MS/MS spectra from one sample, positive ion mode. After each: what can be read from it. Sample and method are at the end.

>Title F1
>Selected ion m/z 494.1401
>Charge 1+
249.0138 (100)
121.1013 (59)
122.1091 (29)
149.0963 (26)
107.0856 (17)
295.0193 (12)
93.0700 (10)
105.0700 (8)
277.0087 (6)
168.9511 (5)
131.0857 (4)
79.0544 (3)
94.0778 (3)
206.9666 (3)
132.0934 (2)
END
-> By mass alone: 149.0963 C10H13O+, 121.1013 C9H13+, 107.0856 C8H11+, 105.0700 C8H9+, 93.0700 C7H9+. Tentative formulas, best first: C17H30NNaO12P+, score 0.12. It comes off at 10.2 min.

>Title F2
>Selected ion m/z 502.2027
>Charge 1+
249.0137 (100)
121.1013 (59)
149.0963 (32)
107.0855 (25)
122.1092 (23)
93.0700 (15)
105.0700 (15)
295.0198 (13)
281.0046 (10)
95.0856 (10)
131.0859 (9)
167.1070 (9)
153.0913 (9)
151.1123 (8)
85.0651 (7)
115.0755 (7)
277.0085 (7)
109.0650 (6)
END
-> By mass alone: 167.1070 C10H15O2+, 153.0913 C9H13O2+, 151.1123 C10H15O+, 149.0963 C10H13O+, 131.0859 C10H11+, 121.1013 C9H13+, 115.0755 C6H11O2+, 109.0650 C7H9O+, 107.0855 C8H11+, 105.0700 C8H9+, 95.0856 C7H11+, 93.0700 C7H9+, 85.0651 C5H9O+. It comes off at 10.2 min.

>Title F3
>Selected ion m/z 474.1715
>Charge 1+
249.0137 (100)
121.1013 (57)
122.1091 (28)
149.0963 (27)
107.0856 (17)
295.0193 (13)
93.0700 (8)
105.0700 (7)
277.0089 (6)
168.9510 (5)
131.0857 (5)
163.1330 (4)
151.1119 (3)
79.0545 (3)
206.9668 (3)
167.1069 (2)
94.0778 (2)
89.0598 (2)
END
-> By mass alone: 149.0963 C10H13O+, 121.1013 C9H13+, 107.0856 C8H11+, 105.0700 C8H9+, 93.0700 C7H9+. It comes off at 10.2 min.

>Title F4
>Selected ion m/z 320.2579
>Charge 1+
320.2584 (100) precursor
191.1068 (62) C12H15O2+ (loss of C8H19N)
130.1592 (28) C8H20N+ (loss of C12H14O2)
175.0755 (6) C11H11O2+ (loss of C9H23N)
128.1435 (3) C8H18N+ (loss of C12H16O2)
95.0856 (2)
279.1776 (2)
227.1648 (1)
303.1959 (1)
END
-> Best ion formula, uncertain: C20H34NO2+. A better scan would help confirm this. It comes off at 10.2 min.

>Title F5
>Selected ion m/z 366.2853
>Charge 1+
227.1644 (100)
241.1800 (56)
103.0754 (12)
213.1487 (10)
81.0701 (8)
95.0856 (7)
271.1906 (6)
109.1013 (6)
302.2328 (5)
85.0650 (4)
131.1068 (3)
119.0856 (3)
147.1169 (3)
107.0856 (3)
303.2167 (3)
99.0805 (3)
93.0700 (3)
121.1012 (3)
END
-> Best ion formula, uncertain: C18H40NO6+. A better scan would help confirm this. Much of the strong signal is not assigned to this ion. It comes off at 10.2 min.

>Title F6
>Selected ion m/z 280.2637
95.0856 (100) C7H11+ (loss of C11H23NO)
81.0701 (91) C6H9+ (loss of C12H25NO)
109.1014 (72) C8H13+ (loss of C10H21NO)
245.2267 (64) C18H29+ (loss of H2O + NH3)
150.0269 (59)
263.2383 (57)
149.0236 (49)
83.0857 (48) C6H11+ (loss of C12H23NO)
280.2654 (43) precursor
123.1169 (39) C9H15+ (loss of C9H19NO)
97.1013 (37) C7H13+ (loss of C11H21NO)
133.1013 (37) C10H13+ (loss of C8H21NO)
119.0856 (32) C9H11+ (loss of C9H23NO)
93.0700 (30) C7H9+ (loss of C11H25NO)
121.1012 (29) C9H13+ (loss of C9H21NO)
161.1327 (29)
107.0856 (26) C8H11+ (loss of C10H23NO)
135.1169 (25) C10H15+ (loss of C8H19NO)
END
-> Likely the lipid FA 18:2 amide (C18H33NO, [M+H]+). It comes off at 10.2 min.

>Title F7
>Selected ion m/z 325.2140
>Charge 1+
131.1068 (100) C7H15O2+ (loss of C8H19O3P)
213.0889 (70) C7H18O5P+ (loss of C8H16)
82.9895 (10) H4O3P+
209.1175 (9)
85.0650 (7) C5H9O+
237.1121 (7)
95.0856 (6) C7H11+
81.0701 (5) C6H9+
123.0205 (5) C3H8O3P+
109.1014 (4) C8H13+
107.0857 (4)
93.0700 (4)
119.0856 (4)
121.1013 (3)
133.1015 (3)
123.1169 (3)
131.0867 (3)
145.1013 (3)
END
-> Best ion formula, uncertain: C15H34O5P+. It comes off at 10.2 min.

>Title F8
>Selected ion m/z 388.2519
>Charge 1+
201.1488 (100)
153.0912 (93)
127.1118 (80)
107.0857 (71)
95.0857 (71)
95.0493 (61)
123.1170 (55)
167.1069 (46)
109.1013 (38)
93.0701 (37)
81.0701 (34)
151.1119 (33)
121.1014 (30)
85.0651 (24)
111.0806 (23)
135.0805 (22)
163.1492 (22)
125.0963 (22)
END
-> Tentative formulas, best first: C20H38NO4S+, score 0.89. If right, neutral C20H37NO4S, [M+H]+. Assuming C20H38NO4S+: assigned ions: 201.1488 C11H21O3+, 167.1069 C10H15O2+, 163.1492 C12H19+, 153.0912 C9H13O2+, 151.1119 C10H15O+, 135.0805 C9H11O+, 127.1118 C8H15O+, 125.0963 C8H13O+, 123.1170 C9H15+, 121.1014 C9H13+, 111.0806 C7H11O+, 109.1013 C8H13+, 107.0857 C8H11+, 95.0857 C7H11+, 95.0493 C6H7O+, 93.0701 C7H9+, 85.0651 C5H9O+, 81.0701 C6H9+. It comes off at 10.2 min.

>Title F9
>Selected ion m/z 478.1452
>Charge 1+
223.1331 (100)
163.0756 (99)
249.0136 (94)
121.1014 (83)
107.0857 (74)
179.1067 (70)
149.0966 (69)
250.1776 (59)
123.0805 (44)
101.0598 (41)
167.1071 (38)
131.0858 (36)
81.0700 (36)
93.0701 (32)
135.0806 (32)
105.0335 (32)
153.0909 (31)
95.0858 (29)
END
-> By mass alone: 167.1071 C10H15O2+, 149.0966 C10H13O+, 135.0806 C9H11O+, 131.0858 C10H11+, 123.0805 C8H11O+, 121.1014 C9H13+, 107.0857 C8H11+, 101.0598 C5H9O2+, 95.0858 C7H11+, 93.0701 C7H9+, 81.0700 C6H9+. Tentative formulas, best first: C24H29ClNO5S+, score 0.11. It comes off at 10.2 min.

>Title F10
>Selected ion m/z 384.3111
167.1068 (100) C10H15O2+
205.0804 (94)
107.0856 (84) C8H11+
149.0963 (79) C10H13O+
131.0858 (33) C10H11+
221.1540 (30)
121.1013 (26) C9H13+
95.0492 (26) C6H7O+
239.1642 (22) C14H23O3+ (loss of C8H19NO)
113.0598 (22) C6H9O2+
109.0650 (17) C7H9O+
187.0699 (17)
85.0650 (14) C5H9O+
105.0700 (13) C8H9+
163.1332 (13) C8H19O3+
79.0545 (11) C6H7+
145.0415 (11)
95.0856 (10) C7H11+
END
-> Best ion formula, uncertain: C22H42NO4+. It comes off at 10.2 min.

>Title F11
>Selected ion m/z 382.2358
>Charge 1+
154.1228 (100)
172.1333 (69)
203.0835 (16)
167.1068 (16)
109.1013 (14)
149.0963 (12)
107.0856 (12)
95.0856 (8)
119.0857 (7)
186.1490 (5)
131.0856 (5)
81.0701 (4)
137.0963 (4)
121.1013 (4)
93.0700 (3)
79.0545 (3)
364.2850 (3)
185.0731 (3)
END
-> By mass alone: 172.1333 C9H18NO2+, 167.1068 C10H15O2+, 154.1228 C9H16NO+, 149.0963 C10H13O+, 131.0856 C10H11+, 119.0857 C9H11+, 109.1013 C8H13+, 107.0856 C8H11+, 95.0856 C7H11+. It comes off at 10.3 min.

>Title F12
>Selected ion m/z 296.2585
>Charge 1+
135.0808 (100) C9H11O+ (loss of C9H23NO)
136.0839 (92)
166.0404 (45)
279.2320 (44) C18H31O2+ (loss of NH3)
165.0370 (39)
133.0649 (37) C9H9O+ (loss of C9H25NO)
203.1278 (36)
134.0694 (31)
105.0700 (30) C8H9+ (loss of C10H25NO2)
125.0962 (29) C8H13O+ (loss of C10H21NO)
278.1656 (27)
127.1118 (25) C8H15O+ (loss of C10H19NO)
109.1013 (24) C8H13+ (loss of C10H21NO2)
81.0701 (24) C6H9+
106.0731 (24)
95.0856 (22) C7H11+
97.1013 (22) C7H13+ (loss of C11H21NO2)
152.0788 (19)
END
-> Best ion formula, uncertain: C18H34NO2+. It comes off at 10.3 min.

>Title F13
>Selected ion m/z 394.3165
253.1801 (100)
221.1539 (80)
377.3246 (75)
298.2379 (31) C17H32NO3+ (loss of C3H12O3)
161.1327 (27) C12H17+
203.1433 (25) C14H19O+ (loss of C6H25NO5)
107.0857 (18) C8H11+
126.0551 (16) C6H8NO2+
95.0856 (16) C7H11+
193.1586 (15) C13H21O+
119.0857 (14) C9H11+
109.1014 (13) C8H13+
81.0702 (13) C6H9+
89.0597 (13) C4H9O2+
133.1012 (12) C10H13+
185.1318 (11) C14H17+
147.0804 (11) C10H11O+
83.0856 (10) C6H11+
END
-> Best ion formula, uncertain: C20H44NO6+. This ion alone may not settle the call. It comes off at 10.3 min.

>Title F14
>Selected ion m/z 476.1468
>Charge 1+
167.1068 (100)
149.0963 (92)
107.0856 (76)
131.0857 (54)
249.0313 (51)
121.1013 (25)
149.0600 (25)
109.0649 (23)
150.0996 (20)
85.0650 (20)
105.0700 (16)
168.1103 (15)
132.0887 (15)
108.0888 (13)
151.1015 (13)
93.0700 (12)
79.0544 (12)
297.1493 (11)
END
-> By mass alone: 167.1068 C10H15O2+, 149.0963 C10H13O+, 131.0857 C10H11+, 121.1013 C9H13+, 109.0649 C7H9O+, 107.0856 C8H11+, 105.0700 C8H9+, 93.0700 C7H9+, 85.0650 C5H9O+, 79.0544 C6H7+. It comes off at 10.3 min.

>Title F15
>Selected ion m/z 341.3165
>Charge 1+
296.2589 (100) C18H34NO2+ (loss of C2H7N)
279.2323 (71)
141.1275 (61) C9H17O+
183.1382 (30) C11H19O2+ (loss of C9H22N2)
81.0701 (29) C6H9+
121.1013 (28) C9H13+
123.1169 (19) C9H15+
261.2216 (15)
95.0856 (13) C7H11+
139.1119 (12) C9H15O+
156.1386 (9) C9H18NO+ (loss of C11H23NO)
251.2372 (8) C17H31O+ (loss of C3H10N2O)
109.1014 (7) C8H13+
135.1170 (7) C10H15+
93.0700 (7) C7H9+
243.2110 (7)
233.2268 (7) C17H29+ (loss of C3H12N2O2)
123.0806 (6) C8H11O+
END
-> Best ion formula, uncertain: C20H41N2O2+. This ion alone may not settle the call. It comes off at 10.3 min.

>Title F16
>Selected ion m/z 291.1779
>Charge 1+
291.1779 (100) precursor
203.0890 (15) C13H15S+ (loss of C5H12O)
189.0734 (12) C12H13S+ (loss of C6H14O)
217.1048 (11) C14H17S+ (loss of C4H10O)
89.0598 (11)
175.0578 (8) C11H11S+ (loss of C7H16O)
161.0421 (6) C10H9S+ (loss of C8H18O)
151.0967 (5)
231.1203 (5) C15H19S+ (loss of C3H8O)
83.0857 (4) C6H11+
163.0578 (4) C10H11S+ (loss of C8H16O)
97.1013 (3) C7H13+ (loss of C11H14OS)
191.0893 (3) C12H15S+ (loss of C6H12O)
177.0735 (3) C11H13S+ (loss of C7H14O)
149.0422 (3) C9H9S+ (loss of C9H18O)
85.1014 (2) C6H13+
133.0650 (2) C9H9O+ (loss of C9H18S)
133.0860 (2)
END
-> Best ion formula, uncertain: C18H27OS+. It comes off at 10.4 min.

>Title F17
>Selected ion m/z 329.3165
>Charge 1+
284.2586 (100) C17H34NO2+ (loss of C2H7N)
95.0856 (88) C7H11+
98.9842 (77)
81.0701 (73) C6H9+
109.1012 (63) C8H13+
311.2407 (49)
285.2427 (45)
107.0856 (44) C8H11+
123.1169 (40) C9H15+
135.0805 (40) C9H11O+ (loss of C10H30N2O)
83.0857 (39) C6H11+
121.1012 (36) C9H13+
133.1013 (33) C10H13+ (loss of C9H28N2O2)
93.0700 (29) C7H9+
231.2109 (29)
97.1012 (29) C7H13+
149.1328 (27) C11H17+ (loss of C8H24N2O2)
249.2219 (26)
END
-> Best ion formula, uncertain: C19H41N2O2+. This spectrum alone may not be enough to confirm it. It comes off at 10.4 min.

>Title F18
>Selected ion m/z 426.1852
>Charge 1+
167.1069 (100) C10H15O2+
149.0963 (77) C10H13O+
247.0331 (73)
107.0856 (62) C8H11+
131.0856 (42) C10H11+
121.1013 (22) C9H13+
109.0649 (19) C7H9O+
85.0650 (17) C5H9O+
229.0226 (11) C10H14BrO+ (loss of C8H23NO4)
105.0700 (11) C8H9+
385.1788 (11)
163.1330 (10) C8H19O3+
93.0700 (10) C7H9+
126.0914 (9)
79.0544 (9) C6H7+
111.0805 (9) C7H11O+
163.0756 (9) C10H11O2+
95.0855 (8) C7H11+
END
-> Ion C18H37BrNO5+, likely [M+NH4]+ of C18H33BrO5; structure open. It comes off at 10.4 min.

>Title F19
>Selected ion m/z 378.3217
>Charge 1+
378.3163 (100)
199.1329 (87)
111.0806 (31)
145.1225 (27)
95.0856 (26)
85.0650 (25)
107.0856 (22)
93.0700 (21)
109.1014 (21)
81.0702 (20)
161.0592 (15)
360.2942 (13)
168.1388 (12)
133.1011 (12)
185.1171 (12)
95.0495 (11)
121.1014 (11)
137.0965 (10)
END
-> Tentative formulas, best first: C20H44NO5+, score 0.79. Assuming C20H44NO5+: assigned ions: 199.1329 C11H19O3+, 185.1171 C10H17O3+, 168.1388 C10H18NO+, 145.1225 C8H17O2+, 137.0965 C9H13O+, 133.1011 C10H13+, 121.1014 C9H13+, 111.0806 C7H11O+, 109.1014 C8H13+, 107.0856 C8H11+, 95.0856 C7H11+, 95.0495 C6H7O+, 93.0700 C7H9+, 85.0650 C5H9O+, 81.0702 C6H9+. It comes off at 10.4 min.

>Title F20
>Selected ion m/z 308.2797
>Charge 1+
89.0598 (100)
151.0966 (87) C6H15O4+ (loss of C10H23N)
133.0860 (28)
85.1013 (22) C6H13+
291.2531 (18) C16H35O4+ (loss of NH3)
107.0703 (6) C4H11O3+
END
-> [M+NH4]+ of C16H34O4; a weak lead is 2-[2-(2-decoxyethoxy)ethoxy]ethanol, CCCCCCCCCCOCCOCCOCCO or something close to it. Class: Organooxygen compounds. It comes off at 10.4 min.
Possible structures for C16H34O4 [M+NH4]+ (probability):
  2-[2-(2-decoxyethoxy)ethoxy]ethanol, CCCCCCCCCCOCCOCCOCCO (0.56)
  2-[2-[2-(8-methylnonoxy)ethoxy]ethoxy]ethanol, CC(C)CCCCCCCOCCOCCOCCO (0.11)
  not listed (0.33)

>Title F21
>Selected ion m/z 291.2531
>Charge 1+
89.0598 (100)
151.0966 (32) C6H15O4+ (loss of C10H20)
85.1013 (24) C6H13+
133.0860 (19)
217.1048 (8)
203.0889 (7)
189.0734 (7)
175.0578 (5)
107.0703 (5) C4H11O3+ (loss of C12H24O)
231.1203 (4)
83.0857 (4)
161.0421 (4)
177.0734 (2)
97.1013 (2)
149.0420 (2)
163.0576 (2)
END
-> [M+H]+ of C16H34O4; a weak lead is 2-[2-(2-decoxyethoxy)ethoxy]ethanol, CCCCCCCCCCOCCOCCOCCO or something close to it. Class: Organooxygen compounds. It comes off at 10.4 min.
Possible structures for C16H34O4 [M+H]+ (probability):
  2-[2-(2-decoxyethoxy)ethoxy]ethanol, CCCCCCCCCCOCCOCCOCCO (0.55)
  2-[2-[2-(8-methylnonoxy)ethoxy]ethoxy]ethanol, CC(C)CCCCCCCOCCOCCOCCO (0.07)
  2-[2-[2-(3-methylnonoxy)ethoxy]ethoxy]ethanol, CCCCCCC(C)CCOCCOCCOCCO (0.03)
  2-[2-[2-(7-methylnonoxy)ethoxy]ethoxy]ethanol, CCC(C)CCCCCCOCCOCCOCCO (0.03)
  not listed (0.32)

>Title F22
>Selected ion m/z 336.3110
213.1850 (100)
89.0598 (88)
263.2373 (48)
245.2267 (39)
95.0856 (38) C7H11+
280.2637 (37)
291.1779 (36)
295.2097 (35)
81.0701 (35) C6H9+
151.0967 (32) C6H15O4+ (loss of C12H27N)
133.0861 (30)
109.1013 (27) C8H13+
83.0858 (21) C6H11+
90.0632 (20)
123.1168 (18) C9H15+
85.1014 (17) C6H13+
133.1013 (17) C10H13+
97.1013 (16) C7H13+
END
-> Ion C18H42NO4+, likely [M+NH4]+ of C18H38O4; structure open. It comes off at 10.5 min.

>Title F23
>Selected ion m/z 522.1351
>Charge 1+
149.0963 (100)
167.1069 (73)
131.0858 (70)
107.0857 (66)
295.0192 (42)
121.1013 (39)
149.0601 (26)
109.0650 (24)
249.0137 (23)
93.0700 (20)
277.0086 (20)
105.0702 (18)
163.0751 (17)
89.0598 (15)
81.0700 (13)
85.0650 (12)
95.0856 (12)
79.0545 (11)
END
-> By mass alone: 167.1069 C10H15O2+, 149.0963 C10H13O+, 131.0858 C10H11+, 121.1013 C9H13+, 109.0650 C7H9O+, 107.0857 C8H11+, 105.0702 C8H9+, 95.0856 C7H11+, 93.0700 C7H9+, 89.0598 C4H9O2+, 85.0650 C5H9O+, 81.0700 C6H9+, 79.0545 C6H7+. It comes off at 10.5 min.

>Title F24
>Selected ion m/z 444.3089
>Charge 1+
199.0730 (100) C6H16O5P+
299.1620 (80) C12H28O6P+ (loss of C8H19NO)
399.2509 (42) C18H40O7P+ (loss of C2H7N)
101.0962 (21) C6H13O+
83.0857 (18) C6H11+
143.0105 (12) C2H8O5P+
98.9842 (10) H4O4P+
315.1805 (10)
89.0598 (7) C4H9O2+
121.0648 (6) C8H9O+
133.0860 (5) C6H13O3+
165.0912 (4) C10H13O2+
124.9999 (4) C2H6O4P+
243.0995 (3)
225.0888 (3)
427.3051 (3)
233.1901 (2)
311.2948 (2)
END
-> Ion C20H47NO7P+, likely [M+NH4]+ of C20H43O7P; structure open. It comes off at 10.5 min.
Possible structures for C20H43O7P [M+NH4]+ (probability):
  CCCCCCOCCOP(=O)(OCCOCCCC)OCCOCCCC (in silico) (0.10)
  not listed (0.90)

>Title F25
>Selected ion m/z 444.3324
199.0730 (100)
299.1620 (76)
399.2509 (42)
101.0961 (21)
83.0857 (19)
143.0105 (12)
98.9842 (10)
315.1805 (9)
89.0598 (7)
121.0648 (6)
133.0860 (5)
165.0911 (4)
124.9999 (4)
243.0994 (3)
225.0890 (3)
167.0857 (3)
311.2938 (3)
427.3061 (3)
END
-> Ion C24H46NO6+, likely [M+NH4]+ of C24H42O6; structure open. Much of the strong signal is not assigned to this ion. It comes off at 10.5 min.

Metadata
Source given for the study: environmental samples
Instrument: Q Exactive
Study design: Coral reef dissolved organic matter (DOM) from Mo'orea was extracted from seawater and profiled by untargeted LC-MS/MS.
Material: seawater DOM (PPL extract)
Setting: coral reef, Mo'orea
Method: Q Exactive LC-MS/MS, PPL extract
Study: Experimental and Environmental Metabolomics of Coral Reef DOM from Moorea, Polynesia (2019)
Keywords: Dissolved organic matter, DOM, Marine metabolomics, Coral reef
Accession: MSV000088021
